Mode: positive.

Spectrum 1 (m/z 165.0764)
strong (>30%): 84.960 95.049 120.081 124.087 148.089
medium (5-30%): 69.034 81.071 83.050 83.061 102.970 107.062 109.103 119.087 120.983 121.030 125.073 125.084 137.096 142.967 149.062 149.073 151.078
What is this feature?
By mass alone: 83.061 C4H7N2+. RT 295 s.

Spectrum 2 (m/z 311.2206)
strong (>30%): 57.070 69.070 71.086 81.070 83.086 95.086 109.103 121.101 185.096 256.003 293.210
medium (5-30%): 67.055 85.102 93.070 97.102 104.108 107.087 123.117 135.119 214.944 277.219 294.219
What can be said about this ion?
Tentative composition C18H31O4+. This scan alone may not settle the call. Confidence 0.89. RT 311 s.
Peaks:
- 57.070 = C4H9+
- 67.055 = C5H7+
- 69.070 = C5H9+
- 71.086 = C5H11+
- 81.070 = C6H9+
- 83.086 = C6H11+
- 85.102 = C6H13+
- 93.070 = C7H9+
- 95.086 = C7H11+
- 97.102 = C7H13+
- 121.101 = C9H13+
- 123.117 = C9H15+
- 293.210 = C18H29O3+ (loss of H2O)
- 294.219 = C18H30O3+•

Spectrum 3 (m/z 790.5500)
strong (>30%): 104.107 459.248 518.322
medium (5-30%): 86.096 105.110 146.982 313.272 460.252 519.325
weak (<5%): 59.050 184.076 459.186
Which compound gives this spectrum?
By mass alone: 104.107 C5H14NO+, 86.096 C5H12N+. RT 314 s.

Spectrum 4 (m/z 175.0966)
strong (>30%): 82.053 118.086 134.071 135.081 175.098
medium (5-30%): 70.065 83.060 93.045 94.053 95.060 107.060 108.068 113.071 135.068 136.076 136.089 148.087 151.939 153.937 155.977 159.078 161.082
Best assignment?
Tentative composition C9H11N4+. Another ion of the same compound would help confirm this. RT 466 s.

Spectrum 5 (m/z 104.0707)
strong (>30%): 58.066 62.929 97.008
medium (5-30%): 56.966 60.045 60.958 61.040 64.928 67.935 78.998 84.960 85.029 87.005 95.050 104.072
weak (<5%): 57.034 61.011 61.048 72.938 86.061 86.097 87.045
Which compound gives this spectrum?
C4H10NO2+; most likely C4H9NO2 as [M+H]+. No structure assigned. RT 494 s.

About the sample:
Sample origin: Mus musculus
Instrument: Q Exactive
Study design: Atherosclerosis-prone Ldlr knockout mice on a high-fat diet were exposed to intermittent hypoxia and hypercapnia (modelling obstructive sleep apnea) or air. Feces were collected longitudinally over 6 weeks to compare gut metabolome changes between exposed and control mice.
Medium: high-fat diet
Method: RPLC positive mode Q Exactive
Material: feces
Health: healthy
Time: age 15.5 weeks
Genotype: Ldlr knockout
Treatment: air (control)
Title: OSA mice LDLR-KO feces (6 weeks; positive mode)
